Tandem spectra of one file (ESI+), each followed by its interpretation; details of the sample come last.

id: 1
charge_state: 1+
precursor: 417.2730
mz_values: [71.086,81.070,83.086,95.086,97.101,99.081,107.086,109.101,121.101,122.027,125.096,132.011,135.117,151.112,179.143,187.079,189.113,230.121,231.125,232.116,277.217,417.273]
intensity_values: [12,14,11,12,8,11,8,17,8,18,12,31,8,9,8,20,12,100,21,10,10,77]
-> Tentative composition C22H38N2NaO4+. Another ion of the same compound would help confirm this. Retention time: 3.7 min.

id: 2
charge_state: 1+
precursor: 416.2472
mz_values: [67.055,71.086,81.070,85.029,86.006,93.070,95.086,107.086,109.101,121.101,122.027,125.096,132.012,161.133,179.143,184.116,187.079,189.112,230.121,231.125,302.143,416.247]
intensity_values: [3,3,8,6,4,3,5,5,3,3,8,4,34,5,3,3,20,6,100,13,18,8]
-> Formula candidates: C21H38NO5S+ 0.88. Top candidate: [M+H]+ of C21H37NO5S. Under C21H38NO5S+: fragments: 302.143 C14H24NO4S+, 230.121 C11H20NO2S+, 189.112 C9H17O4+, 187.079 C9H15O2S+, 161.133 C12H17+, 132.012 C4H6NO2S+, 125.096 C8H13O+, 122.027 C3H8NO2S+, 107.086 C8H11+, 95.086 C7H11+, 85.029 C4H5O2+, 81.070 C6H9+. Retention time: 3.8 min.

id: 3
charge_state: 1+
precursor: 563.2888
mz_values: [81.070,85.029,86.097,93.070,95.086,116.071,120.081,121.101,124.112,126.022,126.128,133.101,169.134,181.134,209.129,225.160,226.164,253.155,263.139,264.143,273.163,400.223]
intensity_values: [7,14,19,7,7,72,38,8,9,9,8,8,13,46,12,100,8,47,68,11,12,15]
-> C28H43N4O6S+; most likely C28H42N4O6S as [M+H]+. No structure assigned. This scan alone may not settle the call. Retention time: 3.8 min.
Annotated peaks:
  81.070 C6H9+
  85.029 C4H5O2+
  86.097 C5H12N+
  93.070 C7H9+
  95.086 C7H11+
  116.071 C5H10NO2+
  120.081 C8H10N+
  121.101 C9H13+
  124.112 C8H14N+
  126.022 C2H8NO3S+
  126.128 C8H16N+
  133.101 C10H13+
  169.134 C9H17N2O+
  181.134 C10H17N2O+
  209.129 C11H17N2O2+
  225.160 C12H21N2O2+
  253.155 C13H21N2O3+
  263.139 C14H19N2O3+
  400.223 C22H30N3O4+

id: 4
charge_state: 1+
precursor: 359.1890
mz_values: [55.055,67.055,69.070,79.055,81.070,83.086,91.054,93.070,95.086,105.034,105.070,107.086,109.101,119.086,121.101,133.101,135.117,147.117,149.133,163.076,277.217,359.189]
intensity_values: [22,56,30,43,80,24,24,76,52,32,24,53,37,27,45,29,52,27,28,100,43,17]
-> Formula candidates: C21H28ClN2O+ 0.20. By mass alone: 149.133 C11H17+, 147.117 C11H15+, 135.117 C10H15+, 133.101 C10H13+, 121.101 C9H13+, 119.086 C9H11+, 109.101 C8H13+, 107.086 C8H11+, 105.070 C8H9+, 95.086 C7H11+, 93.070 C7H9+, 91.054 C7H7+, 83.086 C6H11+, 81.070 C6H9+, 79.055 C6H7+, 69.070 C5H9+, 67.055 C5H7+. Commonly read as 91.054 (benzyl or tropylium), though other structures fit. Retention time: 3.8 min.

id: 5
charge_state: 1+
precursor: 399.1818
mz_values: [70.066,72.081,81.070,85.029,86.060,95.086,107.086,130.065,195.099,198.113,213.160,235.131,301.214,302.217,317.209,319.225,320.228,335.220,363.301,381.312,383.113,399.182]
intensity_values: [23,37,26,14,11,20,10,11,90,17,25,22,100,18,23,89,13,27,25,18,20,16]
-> Precursor loses SO3 to 319.225. By mass alone: 130.065 C9H8N+, 107.086 C8H11+, 95.086 C7H11+, 86.060 C4H8NO+, 85.029 C4H5O2+, 81.070 C6H9+, 72.081 C4H10N+, 70.066 C4H8N+. Commonly read as 70.066 (proline immonium), though other structures fit. Retention time: 3.8 min.

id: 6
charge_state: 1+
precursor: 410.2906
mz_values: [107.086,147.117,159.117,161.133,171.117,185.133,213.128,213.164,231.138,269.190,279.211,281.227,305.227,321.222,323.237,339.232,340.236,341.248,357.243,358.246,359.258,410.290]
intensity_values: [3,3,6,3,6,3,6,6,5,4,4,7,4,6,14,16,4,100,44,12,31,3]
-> C23H40NO5+; most likely C23H36O5 as [M+NH4]+. No structure assigned. Retention time: 3.8 min.

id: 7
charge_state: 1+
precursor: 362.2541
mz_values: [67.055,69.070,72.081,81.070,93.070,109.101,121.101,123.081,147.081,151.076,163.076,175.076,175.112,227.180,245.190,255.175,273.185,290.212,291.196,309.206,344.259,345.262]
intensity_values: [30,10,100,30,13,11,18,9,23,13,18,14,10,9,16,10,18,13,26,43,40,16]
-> Tentative composition C18H36NO6+. Retention time: 3.8 min.
Annotated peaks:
  67.055 C5H7+
  69.070 C5H9+
  81.070 C6H9+
  93.070 C7H9+
  109.101 C8H13+
  121.101 C9H13+
  123.081 C8H11O+
  147.081 C10H11O+
  151.076 C9H11O2+
  163.076 C10H11O2+
  175.076 C11H11O2+
  175.112 C12H15O+
  227.180 C17H23+
  245.190 C17H25O+
  273.185 C18H25O2+
  290.212 C18H28NO2+
  291.196 C18H27O3+
  309.206 C18H29O4+

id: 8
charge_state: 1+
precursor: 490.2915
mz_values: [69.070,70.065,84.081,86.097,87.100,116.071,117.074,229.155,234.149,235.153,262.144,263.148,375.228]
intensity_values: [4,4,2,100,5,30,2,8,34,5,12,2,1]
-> Tentative composition C26H40N3O6+. Likely class: Carboxylic acids and derivatives. Retention time: 3.8 min.
Annotated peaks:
  69.070 C5H9+
  70.065 C4H8N+
  86.097 C5H12N+
  116.071 C5H10NO2+
  229.155 C11H21N2O3+
  234.149 C14H20NO2+
  262.144 C15H20NO3+

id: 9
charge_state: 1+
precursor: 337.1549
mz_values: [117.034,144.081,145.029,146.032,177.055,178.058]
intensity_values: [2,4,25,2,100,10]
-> Likely COc1cc(C=CC(=O)NCCc2c[nH]c3ccccc23)ccc1O (C20H20N2O3, [M+H]+). Retention time: 3.8 min.
Annotated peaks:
  144.081 C10H10N+ (*CCc1c[nH]c2ccccc12)
  145.029 C9H5O2+
  177.055 C10H9O3+ feruloyl acylium
Chance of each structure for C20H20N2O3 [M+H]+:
  COc1cc(C=CC(=O)NCCc2c[nH]c3ccccc23)ccc1O, p=0.76
  none of these, p=0.24

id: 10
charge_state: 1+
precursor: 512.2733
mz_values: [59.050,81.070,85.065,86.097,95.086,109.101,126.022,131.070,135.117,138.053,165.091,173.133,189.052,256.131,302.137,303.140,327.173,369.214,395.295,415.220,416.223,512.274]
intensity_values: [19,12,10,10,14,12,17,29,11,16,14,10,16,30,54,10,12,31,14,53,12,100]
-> C26H39N3NaO6+; most likely C26H39N3O6 as [M+Na]+. No structure assigned. Likely class: Carboxylic acids and derivatives. This scan alone may not settle the call. Retention time: 3.8 min.
Annotated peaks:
  59.050 C3H7O+
  81.070 C6H9+
  85.065 C5H9O+
  86.097 C5H12N+
  95.086 C7H11+
  109.101 C8H13+
  131.070 C6H11O3+
  135.117 C10H15+
  138.053 C5H9NNaO2+
  165.091 C10H13O2+
  173.133 C13H17+
  189.052 C9H10NaO3+
  256.131 C14H19NNaO2+
  302.137 C15H21NNaO4+
  369.214 C20H30N2NaO3+
  415.220 C21H32N2NaO5+
  512.274 C26H39N3NaO6+ precursor

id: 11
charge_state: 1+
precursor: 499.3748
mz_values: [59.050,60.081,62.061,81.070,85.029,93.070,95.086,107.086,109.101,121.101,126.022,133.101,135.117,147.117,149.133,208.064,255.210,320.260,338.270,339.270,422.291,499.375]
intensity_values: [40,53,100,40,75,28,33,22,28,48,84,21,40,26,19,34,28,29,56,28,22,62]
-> Tentative composition C27H51N2O6+. Another ion of the same compound would help confirm this. Retention time: 3.8 min.
Annotated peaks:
  59.050 C3H7O+
  60.081 C3H10N+
  62.061 C2H8NO+
  81.070 C6H9+
  85.029 C4H5O2+
  93.070 C7H9+
  95.086 C7H11+
  107.086 C8H11+
  109.101 C8H13+
  121.101 C9H13+
  133.101 C10H13+
  135.117 C10H15+
  147.117 C11H15+
  149.133 C11H17+
  255.210 C19H27+
  320.260 C20H34NO2+
  338.270 C20H36NO3+
  422.291 C24H40NO5+
  499.375 C27H51N2O6+ precursor

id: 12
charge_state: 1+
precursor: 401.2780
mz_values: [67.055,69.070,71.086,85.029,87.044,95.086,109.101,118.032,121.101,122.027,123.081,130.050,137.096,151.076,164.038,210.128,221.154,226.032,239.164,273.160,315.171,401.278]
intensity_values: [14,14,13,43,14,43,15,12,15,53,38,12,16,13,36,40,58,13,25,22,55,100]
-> C22H38N2NaO3+; most likely C22H38N2O3 as [M+Na]+. No structure assigned. Another ion of the same compound would help confirm this. Retention time: 3.9 min.
Annotated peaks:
  67.055 C5H7+
  69.070 C5H9+
  71.086 C5H11+
  85.029 C4H5O2+
  87.044 C4H7O2+
  95.086 C7H11+
  109.101 C8H13+
  121.101 C9H13+
  123.081 C8H11O+
  130.050 C5H8NO3+
  137.096 C9H13O+
  151.076 C9H11O2+
  210.128 C15H16N+
  221.154 C14H21O2+
  239.164 C14H23O3+
  401.278 C22H38N2NaO3+ precursor

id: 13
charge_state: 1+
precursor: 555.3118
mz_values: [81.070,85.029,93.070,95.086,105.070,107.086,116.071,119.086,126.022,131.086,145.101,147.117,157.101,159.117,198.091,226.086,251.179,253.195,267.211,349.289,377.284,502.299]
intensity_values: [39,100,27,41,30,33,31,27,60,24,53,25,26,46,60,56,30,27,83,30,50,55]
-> By mass alone: 159.117 C12H15+, 157.101 C12H13+, 147.117 C11H15+, 145.101 C11H13+, 131.086 C10H11+, 119.086 C9H11+, 116.071 C5H10NO2+, 107.086 C8H11+, 105.070 C8H9+, 95.086 C7H11+, 93.070 C7H9+, 85.029 C4H5O2+, 81.070 C6H9+. Retention time: 3.9 min.

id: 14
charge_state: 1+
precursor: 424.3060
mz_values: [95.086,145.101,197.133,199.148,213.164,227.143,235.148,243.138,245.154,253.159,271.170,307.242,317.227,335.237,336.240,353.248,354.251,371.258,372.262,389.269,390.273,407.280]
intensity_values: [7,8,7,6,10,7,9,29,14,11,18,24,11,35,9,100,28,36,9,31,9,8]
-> [M+NH4]+ of C24H38O5; best candidate, uncertain: 7-Ketodeoxycholic acid, CC(CCC(=O)O)C1CCC2C3C(=O)CC4CC(O)CCC4(C)C3CC(O)C12C. Likely class: Steroids and steroid derivatives. Retention time: 3.9 min.
Annotated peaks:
  95.086 C7H11+
  145.101 C11H13+
  197.133 C15H17+
  199.148 C15H19+
  213.164 C16H21+
  227.143 C16H19O+
  307.242 C23H31+
  335.237 C24H31O+
  353.248 C24H33O2+
  371.258 C24H35O3+
  389.269 C24H37O4+
  407.280 C24H39O5+
Chance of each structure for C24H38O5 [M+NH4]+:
  7-Ketodeoxycholic acid, CC(CCC(=O)O)C1CCC2C3C(=O)CC4CC(O)CCC4(C)C3CC(O)C12C, p=0.65
  none of these, p=0.35

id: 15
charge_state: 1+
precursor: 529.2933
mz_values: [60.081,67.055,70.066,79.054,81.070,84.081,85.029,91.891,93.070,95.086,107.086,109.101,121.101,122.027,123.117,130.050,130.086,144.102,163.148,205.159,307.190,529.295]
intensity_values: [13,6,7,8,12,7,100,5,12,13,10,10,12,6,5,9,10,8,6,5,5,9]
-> By mass alone: 163.148 C12H19+, 144.102 C7H14NO2+, 130.086 C6H12NO2+, 130.050 C5H8NO3+, 121.101 C9H13+, 109.101 C8H13+, 107.086 C8H11+, 95.086 C7H11+, 93.070 C7H9+, 85.029 C4H5O2+, 84.081 C5H10N+, 81.070 C6H9+, 79.054 C6H7+, 70.066 C4H8N+, 67.055 C5H7+, 60.081 C3H10N+. Commonly read as 85.029 (the acylcarnitine marker), though other structures fit. Retention time: 3.9 min.

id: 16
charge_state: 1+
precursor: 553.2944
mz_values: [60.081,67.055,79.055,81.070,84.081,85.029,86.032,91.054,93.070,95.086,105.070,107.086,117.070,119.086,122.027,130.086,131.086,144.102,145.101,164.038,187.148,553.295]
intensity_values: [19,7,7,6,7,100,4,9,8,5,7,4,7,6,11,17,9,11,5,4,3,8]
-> Formula candidates: C28H45N2O7S+ 0.53. Under C28H45N2O7S+: assigned ions: 145.101 C11H13+, 144.102 C7H14NO2+, 131.086 C10H11+, 130.086 C6H12NO2+, 122.027 C3H8NO2S+, 119.086 C9H11+, 117.070 C9H9+, 107.086 C8H11+, 105.070 C8H9+, 95.086 C7H11+, 93.070 C7H9+, 91.054 C7H7+, 85.029 C4H5O2+, 84.081 C5H10N+, 81.070 C6H9+, 79.055 C6H7+, 67.055 C5H7+, 60.081 C3H10N+. Retention time: 3.9 min.

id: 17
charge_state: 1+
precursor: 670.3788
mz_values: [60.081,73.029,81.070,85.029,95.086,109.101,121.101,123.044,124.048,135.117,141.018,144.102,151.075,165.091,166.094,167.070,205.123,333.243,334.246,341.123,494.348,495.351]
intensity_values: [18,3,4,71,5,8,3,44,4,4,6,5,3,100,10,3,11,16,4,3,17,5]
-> By mass alone: 165.091 C10H13O2+, 141.018 C6H5O4+, 123.044 C7H7O2+, 109.101 C8H13+, 85.029 C4H5O2+, 60.081 C3H10N+. Commonly read as 85.029 (the acylcarnitine marker), though other structures fit. Retention time: 3.9 min.

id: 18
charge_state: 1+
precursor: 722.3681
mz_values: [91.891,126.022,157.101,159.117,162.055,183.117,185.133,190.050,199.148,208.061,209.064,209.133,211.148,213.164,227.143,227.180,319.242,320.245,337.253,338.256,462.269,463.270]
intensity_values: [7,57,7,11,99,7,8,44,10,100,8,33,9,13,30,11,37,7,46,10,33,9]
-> By mass alone: 159.117 C12H15+, 157.101 C12H13+. Retention time: 3.9 min.

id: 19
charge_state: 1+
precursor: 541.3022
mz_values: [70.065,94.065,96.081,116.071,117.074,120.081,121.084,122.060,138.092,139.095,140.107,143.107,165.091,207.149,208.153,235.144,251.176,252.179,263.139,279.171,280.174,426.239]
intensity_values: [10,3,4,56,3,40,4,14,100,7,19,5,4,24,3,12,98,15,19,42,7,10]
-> C29H41N4O6+; most likely C29H40N4O6 as [M+H]+. No structure assigned. Retention time: 3.9 min.
Annotated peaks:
  70.065 C4H8N+
  96.081 C6H10N+
  116.071 C5H10NO2+
  120.081 C8H10N+
  122.060 C7H8NO+
  138.092 C8H12NO+
  140.107 C8H14NO+
  143.107 C8H15O2+
  207.149 C12H19N2O+
  235.144 C13H19N2O2+
  251.176 C14H23N2O2+
  263.139 C14H19N2O3+
  279.171 C15H23N2O3+
  426.239 C24H32N3O4+

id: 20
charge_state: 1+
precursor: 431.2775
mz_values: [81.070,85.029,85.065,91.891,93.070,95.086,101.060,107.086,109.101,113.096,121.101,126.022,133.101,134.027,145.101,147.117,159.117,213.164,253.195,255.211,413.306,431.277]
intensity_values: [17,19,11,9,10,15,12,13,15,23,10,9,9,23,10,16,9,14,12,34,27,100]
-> [M+Na]+ of C24H40O5; a weak lead is Muricholic acid, CC(CCC(=O)O)C1CCC2C3C(O)C(O)C4CC(O)CCC4(C)C3CCC12C or something close to it. This scan alone may not settle the call. Retention time: 3.9 min.
Annotated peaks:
  81.070 C6H9+
  85.029 C4H5O2+
  85.065 C5H9O+
  93.070 C7H9+
  95.086 C7H11+
  101.060 C5H9O2+
  107.086 C8H11+
  109.101 C8H13+
  113.096 C7H13O+
  121.101 C9H13+
  133.101 C10H13+
  145.101 C11H13+
  147.117 C11H15+
  159.117 C12H15+
  213.164 C16H21+
  255.211 C19H27+
  431.277 C24H40NaO5+ precursor
Chance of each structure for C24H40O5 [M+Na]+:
  Muricholic acid, CC(CCC(=O)O)C1CCC2C3C(O)C(O)C4CC(O)CCC4(C)C3CCC12C, p=0.10
  3alpha,11beta,12beta-Trihydroxy-5beta-cholan-24-oic Acid, CC(CCC(=O)O)C1CCC2C3CCC4CC(O)CCC4(C)C3C(O)C(O)C12C, p=0.06
  1,3,12-Trihydroxycholan-24-oic acid, CC(CCC(=O)O)C1CCC2C3CCC4CC(O)CC(O)C4(C)C3CC(O)C12C, p=0.04
  3beta,5alpha,6beta-Trihydroxycholan-24-oic Acid, CC(CCC(=O)O)C1CCC2C3CC(O)C4(O)CC(O)CCC4(C)C3CCC12C, p=0.03
  none of these, p=0.77

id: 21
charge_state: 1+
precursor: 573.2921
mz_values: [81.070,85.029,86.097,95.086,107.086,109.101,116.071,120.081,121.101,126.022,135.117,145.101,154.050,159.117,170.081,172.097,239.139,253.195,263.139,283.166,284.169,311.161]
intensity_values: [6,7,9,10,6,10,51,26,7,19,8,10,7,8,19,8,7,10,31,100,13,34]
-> Formula candidates: C29H41N4O8+ 0.16. By mass alone: 172.097 C8H14NO3+, 170.081 C8H12NO3+, 159.117 C12H15+, 154.050 C7H8NO3+, 145.101 C11H13+, 135.117 C10H15+, 121.101 C9H13+, 120.081 C8H10N+, 116.071 C5H10NO2+, 109.101 C8H13+, 107.086 C8H11+, 95.086 C7H11+, 86.097 C5H12N+, 85.029 C4H5O2+, 81.070 C6H9+. Commonly read as 120.081 (phenylalanine immonium), though other structures fit. Retention time: 3.9 min.

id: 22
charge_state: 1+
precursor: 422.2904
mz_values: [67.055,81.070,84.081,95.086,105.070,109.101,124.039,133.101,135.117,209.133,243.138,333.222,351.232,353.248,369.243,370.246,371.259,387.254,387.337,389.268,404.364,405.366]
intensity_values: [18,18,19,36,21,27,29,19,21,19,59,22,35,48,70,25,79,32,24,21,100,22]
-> Tentative composition C24H40NO5+. Retention time: 3.9 min.
Annotated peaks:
  67.055 C5H7+
  81.070 C6H9+
  95.086 C7H11+
  105.070 C8H9+
  109.101 C8H13+
  133.101 C10H13+
  135.117 C10H15+
  209.133 C16H17+
  333.222 C24H29O+
  351.232 C24H31O2+
  369.243 C24H33O3+
  387.254 C24H35O4+

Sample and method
Species: Mus musculus
Mass spectrometer: Q Exactive
Run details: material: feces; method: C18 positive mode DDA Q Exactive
Study: Maternal Infant Mouse Antibiotics
MassIVE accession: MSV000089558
